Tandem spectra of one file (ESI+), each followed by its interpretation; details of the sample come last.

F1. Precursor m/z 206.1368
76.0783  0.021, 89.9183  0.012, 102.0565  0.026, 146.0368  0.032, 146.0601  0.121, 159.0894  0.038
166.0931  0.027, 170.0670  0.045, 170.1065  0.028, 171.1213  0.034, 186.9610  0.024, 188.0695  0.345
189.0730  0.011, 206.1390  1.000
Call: Ion formula probably C9H20NO4+. This scan alone may not settle the call. It comes off at 71 s.

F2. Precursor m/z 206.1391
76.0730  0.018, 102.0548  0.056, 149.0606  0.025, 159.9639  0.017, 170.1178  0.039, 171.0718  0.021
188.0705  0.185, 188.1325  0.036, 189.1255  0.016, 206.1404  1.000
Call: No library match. Formula: undetermined. Losses from the precursor: 2 H2O to 170.1178. Low-mass fragments fit 102.0548 C4H8NO2+. It comes off at 77 s.

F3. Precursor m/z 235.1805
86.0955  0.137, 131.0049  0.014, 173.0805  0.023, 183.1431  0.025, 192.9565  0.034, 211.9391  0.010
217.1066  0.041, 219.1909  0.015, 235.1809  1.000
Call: C14H23N2O+; most likely C14H22N2O as [M+H]+. No structure assigned. It comes off at 144 s.

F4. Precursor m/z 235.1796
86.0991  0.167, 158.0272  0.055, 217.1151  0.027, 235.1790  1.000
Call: C14H23N2O+; most likely C14H22N2O as [M+H]+. No structure assigned. It comes off at 147 s.

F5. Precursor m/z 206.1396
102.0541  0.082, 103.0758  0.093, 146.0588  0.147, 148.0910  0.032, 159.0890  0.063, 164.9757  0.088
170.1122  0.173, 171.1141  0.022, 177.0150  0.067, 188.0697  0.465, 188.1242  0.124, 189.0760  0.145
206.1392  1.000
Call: Composition C9H20NO4+; not identified further. It comes off at 76 s.

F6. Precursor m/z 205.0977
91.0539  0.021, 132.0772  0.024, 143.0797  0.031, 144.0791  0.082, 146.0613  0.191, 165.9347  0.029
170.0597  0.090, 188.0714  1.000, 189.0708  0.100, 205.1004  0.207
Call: Likely Tryptophan, NC(Cc1c[nH]c2ccccc12)C(=O)O (C11H12N2O2, [M+H]+). This scan alone may not settle the call. Estimated probability 0.70. It comes off at 105 s.
Candidates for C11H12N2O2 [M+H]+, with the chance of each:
- Tryptophan, NC(Cc1c[nH]c2ccccc12)C(=O)O: 0.70
- not listed: 0.30
Peaks:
- 188.0714: C11H10NO2+ (loss of NH3)
- 170.0597: C11H8NO+ (loss of H2O + NH3)

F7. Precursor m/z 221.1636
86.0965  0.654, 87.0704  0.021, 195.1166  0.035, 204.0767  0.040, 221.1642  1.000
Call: [M+H]+ of C13H20N2O; a weak lead is prilocaine, CCCNC(C)C(=O)Nc1ccccc1C or something close to it. Estimated probability 0.52. It comes off at 156 s.
Candidates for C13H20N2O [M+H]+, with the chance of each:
- prilocaine, CCCNC(C)C(=O)Nc1ccccc1C: 0.36
- not listed: 0.64
Peaks:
- 221.1642: precursor
- 86.0965: C5H12N+

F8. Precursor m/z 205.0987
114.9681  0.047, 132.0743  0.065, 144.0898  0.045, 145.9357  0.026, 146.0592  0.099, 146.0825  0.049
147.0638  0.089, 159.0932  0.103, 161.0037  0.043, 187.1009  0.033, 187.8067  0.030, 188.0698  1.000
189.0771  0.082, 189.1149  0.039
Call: [M+H]+ of C11H12N2O2; best candidate, uncertain: Tryptophan, NC(Cc1c[nH]c2ccccc12)C(=O)O. This scan alone may not settle the call. Estimated probability 0.58. It comes off at 99 s.
Candidates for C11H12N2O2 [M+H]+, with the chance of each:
- Tryptophan, NC(Cc1c[nH]c2ccccc12)C(=O)O: 0.58
- 2-(1H-indol-3-ylmethylamino)acetic acid, O=C(O)CNCc1c[nH]c2ccccc12: 0.03
- not listed: 0.39
Peaks:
- 188.0698: C11H10NO2+ (loss of NH3)
- 146.0592: C9H8NO+ (loss of C2H5NO)

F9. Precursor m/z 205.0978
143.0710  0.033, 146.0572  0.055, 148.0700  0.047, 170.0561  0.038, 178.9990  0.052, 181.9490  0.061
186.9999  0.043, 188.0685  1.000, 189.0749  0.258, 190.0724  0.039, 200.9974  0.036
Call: Composition C11H13N2O2+; not identified further. This scan alone may not settle the call. It comes off at 94 s.

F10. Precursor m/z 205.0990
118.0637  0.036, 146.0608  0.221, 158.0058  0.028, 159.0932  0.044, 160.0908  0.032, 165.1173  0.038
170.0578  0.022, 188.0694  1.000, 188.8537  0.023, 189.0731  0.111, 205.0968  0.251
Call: Likely Tryptophan, NC(Cc1c[nH]c2ccccc12)C(=O)O (C11H12N2O2, [M+H]+). Class: Indoles and derivatives. Estimated probability 0.82. It comes off at 107 s.
Candidates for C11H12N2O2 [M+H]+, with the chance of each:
- Tryptophan, NC(Cc1c[nH]c2ccccc12)C(=O)O: 0.82
- not listed: 0.18
Peaks:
- 205.0968: precursor
- 188.0694: C11H10NO2+ (loss of NH3)
- 146.0608: C9H8NO+ (loss of C2H5NO)

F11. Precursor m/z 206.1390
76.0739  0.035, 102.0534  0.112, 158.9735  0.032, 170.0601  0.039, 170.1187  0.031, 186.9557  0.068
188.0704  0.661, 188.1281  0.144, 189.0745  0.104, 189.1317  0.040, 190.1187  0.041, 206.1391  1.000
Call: Ion formula probably C9H20NO4+. It comes off at 75 s.

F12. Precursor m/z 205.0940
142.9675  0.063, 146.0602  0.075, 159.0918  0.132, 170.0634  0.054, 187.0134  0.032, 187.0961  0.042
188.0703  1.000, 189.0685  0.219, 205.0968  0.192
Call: C11H13N2O2+; most likely C11H12N2O2 as [M+H]+. No structure assigned. Estimated probability 0.82. It comes off at 89 s.
Candidates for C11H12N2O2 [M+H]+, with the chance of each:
- 2-(1H-indol-3-ylmethylamino)acetic acid, O=C(O)CNCc1c[nH]c2ccccc12: 0.13
- Tryptophan, NC(Cc1c[nH]c2ccccc12)C(=O)O: 0.05
- not listed: 0.82
Peaks:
- 205.0968: precursor
- 188.0703: C11H10NO2+ (loss of NH3)
- 159.0918: C10H11N2+ (loss of CH2O2)
- 146.0602: C9H8NO+ (loss of C2H5NO)

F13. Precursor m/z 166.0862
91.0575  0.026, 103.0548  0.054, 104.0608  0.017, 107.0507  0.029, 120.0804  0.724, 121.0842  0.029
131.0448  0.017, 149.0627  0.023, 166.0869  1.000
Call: Composition C9H12NO2+; not identified further. Class: Carboxylic acids and derivatives. This scan alone may not settle the call. Estimated probability 0.96. It comes off at 48 s.
Peaks:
- 166.0869: precursor
- 120.0804: C8H10N+ (loss of CH2O2)
- 103.0548: C8H7+ (loss of CH5NO2)

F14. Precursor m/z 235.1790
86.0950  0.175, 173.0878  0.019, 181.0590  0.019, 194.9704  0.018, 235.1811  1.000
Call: Composition C14H23N2O+; not identified further. This scan alone may not settle the call. It comes off at 150 s.

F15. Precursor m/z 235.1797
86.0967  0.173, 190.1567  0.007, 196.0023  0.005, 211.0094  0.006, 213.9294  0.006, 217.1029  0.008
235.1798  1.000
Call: C14H23N2O+; most likely C14H22N2O as [M+H]+. No structure assigned. Estimated probability 0.88. It comes off at 152 s.
Peaks:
- 235.1798: precursor
- 86.0967: C5H12N+

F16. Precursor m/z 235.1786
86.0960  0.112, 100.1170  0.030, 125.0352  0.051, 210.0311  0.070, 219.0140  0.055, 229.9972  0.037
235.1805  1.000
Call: Ion formula probably C14H23N2O+. This scan alone may not settle the call. It comes off at 142 s.

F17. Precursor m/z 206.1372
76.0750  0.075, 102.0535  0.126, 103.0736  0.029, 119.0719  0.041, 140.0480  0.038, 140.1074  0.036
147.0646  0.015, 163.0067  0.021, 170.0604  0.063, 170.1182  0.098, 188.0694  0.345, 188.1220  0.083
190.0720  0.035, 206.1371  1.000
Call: Composition C9H20NO4+; not identified further. This scan alone may not settle the call. It comes off at 77 s.

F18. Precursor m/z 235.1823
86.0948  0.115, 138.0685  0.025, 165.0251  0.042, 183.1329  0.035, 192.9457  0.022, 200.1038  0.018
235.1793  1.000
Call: Ion formula probably C14H23N2O+. This scan alone may not settle the call. It comes off at 143 s.

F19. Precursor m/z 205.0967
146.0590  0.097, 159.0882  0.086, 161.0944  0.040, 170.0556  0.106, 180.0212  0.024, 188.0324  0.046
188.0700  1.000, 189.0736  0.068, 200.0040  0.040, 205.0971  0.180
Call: Likely Tryptophan, NC(Cc1c[nH]c2ccccc12)C(=O)O (C11H12N2O2, [M+H]+). Class: Indoles and derivatives. This scan alone may not settle the call. Estimated probability 0.72. It comes off at 101 s.
Candidates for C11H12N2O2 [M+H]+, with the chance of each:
- Tryptophan, NC(Cc1c[nH]c2ccccc12)C(=O)O: 0.72
- not listed: 0.28
Peaks:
- 205.0971: precursor
- 188.0700: C11H10NO2+ (loss of NH3)
- 146.0590: C9H8NO+ (loss of C2H5NO)

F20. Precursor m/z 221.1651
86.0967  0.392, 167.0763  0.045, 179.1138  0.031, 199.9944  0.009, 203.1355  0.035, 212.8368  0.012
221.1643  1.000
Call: [M+H]+ of C13H20N2O; best candidate, uncertain: prilocaine, CCCNC(C)C(=O)Nc1ccccc1C. Estimated probability 0.53. It comes off at 155 s.
Candidates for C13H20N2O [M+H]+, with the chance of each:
- prilocaine, CCCNC(C)C(=O)Nc1ccccc1C: 0.53
- CCN(C)C(C)C(=O)Nc1ccccc1C (in silico): 0.03
- not listed: 0.44
Peaks:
- 221.1643: precursor
- 86.0967: C5H12N+

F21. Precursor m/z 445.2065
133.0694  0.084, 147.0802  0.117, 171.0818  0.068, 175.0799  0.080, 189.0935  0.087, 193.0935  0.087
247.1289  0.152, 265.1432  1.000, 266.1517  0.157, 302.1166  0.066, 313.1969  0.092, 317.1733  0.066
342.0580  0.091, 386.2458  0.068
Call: [M+H]+ of C21H32O10; a weak lead is dihydrophaseic acid 4-O-glucoside, CC(C=CC1(O)C2(C)COC1(C)CC(OC1OC(CO)C(O)C(O)C1O)C2)=CC(=O)O or something close to it. Estimated probability 0.52. It comes off at 160 s.
Candidates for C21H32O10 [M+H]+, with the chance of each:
- dihydrophaseic acid 4-O-glucoside, CC(C=CC1(O)C2(C)COC1(C)CC(OC1OC(CO)C(O)C(O)C1O)C2)=CC(=O)O: 0.52
- not listed: 0.48
Peaks:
- 317.1733: C19H25O4+
- 266.1517: C15H22O4+•
- 265.1432: C15H21O4+
- 147.0802: C10H11O+

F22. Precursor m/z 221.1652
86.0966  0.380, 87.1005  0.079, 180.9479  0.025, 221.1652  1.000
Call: C13H21N2O+; most likely C13H20N2O as [M+H]+. No structure assigned. Estimated probability 0.82. It comes off at 157 s.
Candidates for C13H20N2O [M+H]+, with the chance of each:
- prilocaine, CCCNC(C)C(=O)Nc1ccccc1C: 0.12
- CCN(C)C(C)C(=O)Nc1ccccc1C (in silico): 0.03
- not listed: 0.85
Peaks:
- 221.1652: precursor
- 86.0966: C5H12N+

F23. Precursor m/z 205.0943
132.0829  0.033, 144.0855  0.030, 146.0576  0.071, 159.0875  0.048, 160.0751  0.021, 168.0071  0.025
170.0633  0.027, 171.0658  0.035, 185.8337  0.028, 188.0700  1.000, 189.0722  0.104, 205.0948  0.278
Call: Ion formula probably C9H14N2NaO2+. Another ion of the same compound would help confirm this. It comes off at 104 s.

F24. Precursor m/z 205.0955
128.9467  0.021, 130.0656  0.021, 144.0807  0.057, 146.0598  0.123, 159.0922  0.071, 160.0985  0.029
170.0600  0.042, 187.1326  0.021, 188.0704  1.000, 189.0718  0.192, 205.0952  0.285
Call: Likely Tryptophan, NC(Cc1c[nH]c2ccccc12)C(=O)O (C11H12N2O2, [M+H]+). Class: Indoles and derivatives. Estimated probability 0.82. It comes off at 106 s.
Candidates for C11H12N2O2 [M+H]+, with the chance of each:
- Tryptophan, NC(Cc1c[nH]c2ccccc12)C(=O)O: 0.82
- not listed: 0.18
Peaks:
- 205.0952: precursor
- 188.0704: C11H10NO2+ (loss of NH3)
- 170.0600: C11H8NO+ (loss of H2O + NH3)
- 159.0922: C10H11N2+ tryptophan immonium
- 146.0598: C9H8NO+ (loss of C2H5NO)
- 144.0807: C10H10N+ (loss of CH3NO2)

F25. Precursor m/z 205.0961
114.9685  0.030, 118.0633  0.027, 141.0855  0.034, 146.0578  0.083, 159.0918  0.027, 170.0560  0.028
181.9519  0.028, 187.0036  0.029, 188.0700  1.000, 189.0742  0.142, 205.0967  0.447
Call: [M+H]+ of C11H12N2O2; best candidate, uncertain: Tryptophan, NC(Cc1c[nH]c2ccccc12)C(=O)O. This scan alone may not settle the call. Estimated probability 0.61. It comes off at 100 s.
Candidates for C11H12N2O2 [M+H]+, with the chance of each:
- Tryptophan, NC(Cc1c[nH]c2ccccc12)C(=O)O: 0.61
- not listed: 0.39
Peaks:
- 205.0967: precursor
- 188.0700: C11H10NO2+ (loss of NH3)

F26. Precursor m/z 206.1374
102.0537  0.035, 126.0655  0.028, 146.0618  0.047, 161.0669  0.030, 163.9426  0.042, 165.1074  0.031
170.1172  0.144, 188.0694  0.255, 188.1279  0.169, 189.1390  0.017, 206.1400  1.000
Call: Composition C9H20NO4+; not identified further. This scan alone may not settle the call. It comes off at 74 s.

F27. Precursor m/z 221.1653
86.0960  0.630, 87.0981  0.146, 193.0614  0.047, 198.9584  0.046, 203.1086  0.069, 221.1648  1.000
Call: C13H21N2O+; most likely C13H20N2O as [M+H]+. No structure assigned. This scan alone may not settle the call. Estimated probability 0.88. It comes off at 154 s.
Candidates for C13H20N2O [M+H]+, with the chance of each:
- prilocaine, CCCNC(C)C(=O)Nc1ccccc1C: 0.35
- CCN(C)C(C)C(=O)Nc1ccccc1C (in silico): 0.04
- not listed: 0.61
Peaks:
- 221.1648: precursor
- 86.0960: C5H12N+

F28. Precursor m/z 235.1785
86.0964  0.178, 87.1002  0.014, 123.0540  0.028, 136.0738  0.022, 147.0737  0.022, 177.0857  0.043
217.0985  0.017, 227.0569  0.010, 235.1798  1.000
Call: C14H23N2O+; most likely C14H22N2O as [M+H]+. No structure assigned. This scan alone may not settle the call. Estimated probability 0.86. It comes off at 150 s.
Peaks:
- 235.1798: precursor
- 123.0540: C6H7N2O+
- 86.0964: C5H12N+

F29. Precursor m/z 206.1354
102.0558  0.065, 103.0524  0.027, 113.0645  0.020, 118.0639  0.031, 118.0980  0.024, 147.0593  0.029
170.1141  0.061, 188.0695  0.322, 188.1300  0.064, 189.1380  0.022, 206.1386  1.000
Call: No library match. Formula: undetermined. Losses from the precursor: 2 H2O to 170.1141. It comes off at 77 s.

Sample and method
Organism or sample type: Homo sapiens
MS platform: maXis
Preparation in this study: Skin swabs extracted and analysed by untargeted LC-MS/MS on a maXis QTOF instrument.
Clinical group: healthy
Material: skin swab
Dataset: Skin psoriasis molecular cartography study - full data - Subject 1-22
Tags: Skin, Psoriasis
Repository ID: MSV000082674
